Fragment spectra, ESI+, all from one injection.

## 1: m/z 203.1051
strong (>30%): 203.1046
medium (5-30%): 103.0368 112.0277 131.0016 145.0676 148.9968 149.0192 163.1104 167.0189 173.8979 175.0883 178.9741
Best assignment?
The ion is C11H16NaO2+. Another ion of the same compound would help confirm this. Retention 5.8 min.

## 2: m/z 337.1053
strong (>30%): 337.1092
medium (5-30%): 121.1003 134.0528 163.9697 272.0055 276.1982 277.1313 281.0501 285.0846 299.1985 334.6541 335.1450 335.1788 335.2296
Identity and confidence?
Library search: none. Formula: undetermined. Retention 5.3 min.

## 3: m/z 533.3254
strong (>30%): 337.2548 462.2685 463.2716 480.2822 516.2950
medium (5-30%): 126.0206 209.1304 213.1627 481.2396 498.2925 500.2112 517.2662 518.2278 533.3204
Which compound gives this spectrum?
Assigned ions: 462.2685 C26H40NO4S+, 213.1627 C16H21+. Likely Taurocholic acid, CC(CCC(=O)NCCS(=O)(=O)O)C1CCC2C3C(O)CC4CC(O)CCC4(C)C3CC(O)C12C or a close isomer (C26H45NO7S, [M+NH4]+). (p = 0.82). Retention 5.5 min.
Structure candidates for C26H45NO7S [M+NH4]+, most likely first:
31% Taurocholic acid, CC(CCC(=O)NCCS(=O)(=O)O)C1CCC2C3C(O)CC4CC(O)CCC4(C)C3CC(O)C12C
9% CC(CCC(=O)NCCS(=O)(=O)O)C1CCC2C3(O)CCC4CC(O)CCC4(C)C3CC(O)C12C
5% CC(CCC(=O)NCCS(=O)(=O)O)C1CCC2C3C(O)CC4CC(O)CCC4(C)C3(O)CCC12C
5% CC1CC(O)CC2CC(O)C3C(CC(O)C4(C)C(C(C)CCC(=O)NCCS(=O)(=O)O)CCC34)C12
4% CC(CCC(=O)NCCS(=O)(=O)O)C1C(O)CC2C3C(O)CC4CC(O)CCC4(C)C3CCC21C
46% not listed

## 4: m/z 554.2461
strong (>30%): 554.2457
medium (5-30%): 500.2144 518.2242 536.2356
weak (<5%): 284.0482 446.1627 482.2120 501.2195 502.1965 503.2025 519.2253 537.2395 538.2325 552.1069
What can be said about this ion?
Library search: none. Tentative formulas, best first: C33H33FN3O4+ 0.09. Mass differences fit H2O to 536.2356, 2 H2O to 518.2242, 3 H2O to 500.2144. Retention 5.6 min.

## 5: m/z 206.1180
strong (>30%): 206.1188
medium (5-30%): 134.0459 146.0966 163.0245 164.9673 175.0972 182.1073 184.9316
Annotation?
Best ion formula, uncertain: C12H16NO2+. A better scan would help confirm this. Retention 5.5 min.

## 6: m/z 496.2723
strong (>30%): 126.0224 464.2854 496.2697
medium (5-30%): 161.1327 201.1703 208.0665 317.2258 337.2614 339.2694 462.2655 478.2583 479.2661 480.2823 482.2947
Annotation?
Best ion formula, uncertain: C26H42NO6S+. A better scan would help confirm this. Retention 5.3 min.

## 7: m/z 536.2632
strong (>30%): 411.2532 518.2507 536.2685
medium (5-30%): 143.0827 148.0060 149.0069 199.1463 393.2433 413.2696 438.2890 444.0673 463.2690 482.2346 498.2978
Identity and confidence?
Best ion formula, uncertain: C26H43NNaO7S+. A better scan would help confirm this. Retention 5.5 min.

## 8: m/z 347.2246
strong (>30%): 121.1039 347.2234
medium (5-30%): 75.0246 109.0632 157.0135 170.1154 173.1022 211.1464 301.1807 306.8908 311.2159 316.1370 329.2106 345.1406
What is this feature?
Best ion formula, uncertain: C21H31O4+. A better scan would help confirm this. Some main peaks are unassigned, so the spectrum may be mixed. Retention 5.7 min.

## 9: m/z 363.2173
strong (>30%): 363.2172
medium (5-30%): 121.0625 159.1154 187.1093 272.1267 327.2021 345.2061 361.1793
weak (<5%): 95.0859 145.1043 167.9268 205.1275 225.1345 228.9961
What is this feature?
Main product ions: 345.2061 C21H29O4+, 95.0859 C7H11+. Likely formula C21H30O5 ([M+H]+, ion C21H31O5+). Retention 5.4 min.

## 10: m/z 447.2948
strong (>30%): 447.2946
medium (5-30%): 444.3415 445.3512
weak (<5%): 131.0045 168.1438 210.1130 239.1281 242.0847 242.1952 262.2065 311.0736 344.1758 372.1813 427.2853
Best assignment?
Best ion formula, uncertain: C21H44NaO8+. Another ion of the same compound would help confirm this. Retention 5.7 min.

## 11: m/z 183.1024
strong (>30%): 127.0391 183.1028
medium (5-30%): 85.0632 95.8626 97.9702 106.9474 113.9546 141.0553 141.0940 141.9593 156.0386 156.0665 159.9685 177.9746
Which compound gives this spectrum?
Main product ions: 141.0553 C7H9O3+, 127.0391 C6H7O3+. Likely formula C10H14O3 ([M+H]+, ion C10H15O3+). (p = 0.80). Retention 5.7 min.

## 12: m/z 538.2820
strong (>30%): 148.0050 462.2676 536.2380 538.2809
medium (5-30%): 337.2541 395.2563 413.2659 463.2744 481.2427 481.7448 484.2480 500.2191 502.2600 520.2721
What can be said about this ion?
Main product ions: 520.2721 C26H43NNaO6S+, 463.2744 C23H43O7S+, 413.2659 C24H38NaO4+, 148.0050 C2H7NNaO3S+. Likely Taurocholic acid, CC(CCC(=O)NCCS(=O)(=O)O)C1CCC2C3C(O)CC4CC(O)CCC4(C)C3CC(O)C12C or a close isomer (C26H45NO7S, [M+Na]+). (p = 0.77). Retention 5.6 min.

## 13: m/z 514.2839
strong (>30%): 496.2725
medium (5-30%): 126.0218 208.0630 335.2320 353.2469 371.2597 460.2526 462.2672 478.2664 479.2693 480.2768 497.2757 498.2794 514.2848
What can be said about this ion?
Peaks explained: 496.2725 C26H42NO6S+, 460.2526 C26H38NO4S+, 353.2469 C24H33O2+, 126.0218 C2H8NO3S+. Likely formula C26H43NO7S ([M+H]+, ion C26H44NO7S+). (p = 0.84). Retention 5.3 min.
Structure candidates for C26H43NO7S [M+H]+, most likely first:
11% CC(CCC(=O)NCCS(=O)(=O)O)C1CCC2C3C(=O)C(O)C4CC(O)CCC4(C)C3CCC12C (in silico)
9% 7-oxo-taurodeoxycholate, CC(CCC(=O)NCCS(=O)(=O)O)C1CCC2C3C(=O)CC4CC(O)CCC4(C)C3CC(O)C12C
80% not listed

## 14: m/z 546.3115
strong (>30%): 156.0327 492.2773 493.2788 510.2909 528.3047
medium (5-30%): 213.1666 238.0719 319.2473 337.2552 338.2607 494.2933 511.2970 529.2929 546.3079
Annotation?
Fragments: 492.2773 C27H42NO5S+, 156.0327 C3H10NO4S+. Tentatively CC(CCC(=O)NC(CO)CS(=O)(=O)O)C1CCC2C3C(O)CC4CC(O)CCC4(C)C3CC(O)C12C or a related isomer (C27H47NO8S, [M+H]+). (p = 0.50). Retention 5.5 min.
Structure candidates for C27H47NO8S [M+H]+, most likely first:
43% CC(CCC(=O)NC(CO)CS(=O)(=O)O)C1CCC2C3C(O)CC4CC(O)CCC4(C)C3CC(O)C12C
6% CC(CCC(=O)NCC(O)CS(=O)(=O)O)C1CCC2C3C(O)CC4CC(O)CCC4(C)C3CC(O)C12C (in silico)
51% not listed

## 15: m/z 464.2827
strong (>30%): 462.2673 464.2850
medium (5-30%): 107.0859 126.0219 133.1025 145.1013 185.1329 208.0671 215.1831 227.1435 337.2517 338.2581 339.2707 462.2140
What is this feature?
Assigned ions: 337.2517 C24H33O+, 145.1013 C11H13+, 126.0219 C2H8NO3S+. Best ion formula, uncertain: C26H42NO4S+. Retention 5.5 min.

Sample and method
Organism: Mus musculus
Instrument: maXis
Project: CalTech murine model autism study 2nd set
